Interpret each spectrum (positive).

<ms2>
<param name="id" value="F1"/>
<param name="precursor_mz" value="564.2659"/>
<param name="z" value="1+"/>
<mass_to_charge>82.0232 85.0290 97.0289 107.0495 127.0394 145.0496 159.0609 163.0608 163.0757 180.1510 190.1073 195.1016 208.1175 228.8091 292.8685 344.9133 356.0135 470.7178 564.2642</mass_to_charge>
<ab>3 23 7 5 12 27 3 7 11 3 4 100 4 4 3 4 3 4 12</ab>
<label>"" "C4H5O2+" "C5H5O2+" "C7H7O+" "C6H7O3+" "C6H9O4+" "" "C6H11O5+" "C10H11O2+" "" "" "C11H15O3+" "" "" "" "" "" "" "C25H42NO13+ precursor"</label>
</ms2>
Ion C25H42NO13+, likely [M+NH4]+ of C25H38O13; structure open. Retention time: 4.6 min.

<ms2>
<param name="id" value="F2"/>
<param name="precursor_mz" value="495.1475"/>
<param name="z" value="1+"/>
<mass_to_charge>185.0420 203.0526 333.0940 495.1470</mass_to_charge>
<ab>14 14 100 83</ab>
<label>"C6H10NaO5+" "C6H12NaO6+" "C15H18NaO7+" "C21H28NaO12+ precursor"</label>
</ms2>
Ion C21H28NaO12+, likely [M+Na]+ of C21H28O12; structure open. Retention time: 4.6 min.
Structure candidates for C21H28O12 [M+Na]+, most likely first: Sibirioside A, O=C(C=Cc1ccccc1)OCC1OC(OC2(CO)OC(CO)C(O)C2O)C(O)C(O)C1O (0.08) | O=C(C=Cc1ccccc1)OC1C(CO)OC(CO)(OC2OC(CO)C(O)C(O)C2O)C1O (0.06) | none of these (0.86)

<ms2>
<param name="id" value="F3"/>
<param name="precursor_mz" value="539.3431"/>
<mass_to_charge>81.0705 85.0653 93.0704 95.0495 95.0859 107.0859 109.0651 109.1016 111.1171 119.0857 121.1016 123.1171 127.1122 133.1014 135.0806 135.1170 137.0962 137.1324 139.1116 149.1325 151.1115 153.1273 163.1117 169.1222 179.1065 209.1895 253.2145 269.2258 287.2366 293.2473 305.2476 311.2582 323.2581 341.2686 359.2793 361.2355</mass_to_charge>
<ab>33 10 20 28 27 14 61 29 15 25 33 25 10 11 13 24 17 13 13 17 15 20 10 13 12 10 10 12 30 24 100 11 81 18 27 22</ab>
<label>"C6H9+" "C5H9O+" "C7H9+" "C6H7O+" "C7H11+" "C8H11+" "C7H9O+" "C8H13+" "C8H15+" "C9H11+" "C9H13+" "C9H15+" "C8H15O+" "C10H13+" "C9H11O+" "C10H15+" "C9H13O+" "C10H17+" "C9H15O+" "C11H17+" "C10H15O+" "C10H17O+" "C11H15O+" "C10H17O2+" "C11H15O2+" "C14H25O+" "" "C20H29+" "C20H31O+" "C19H33O2+" "" "C19H35O3+" "" "C20H37O4+" "C20H39O5+" ""</label>
</ms2>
Tentative composition C26H51O11+. This ion alone may not settle the call. Retention time: 4.6 min.

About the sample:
Source: Vanilla planifolia
MS platform: Orbitrap Fusion
Study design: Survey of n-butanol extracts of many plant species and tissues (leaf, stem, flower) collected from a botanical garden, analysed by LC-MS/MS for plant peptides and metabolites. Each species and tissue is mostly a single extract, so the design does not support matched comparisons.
Setting: botanical garden, adult live plants
Material: leaf
Data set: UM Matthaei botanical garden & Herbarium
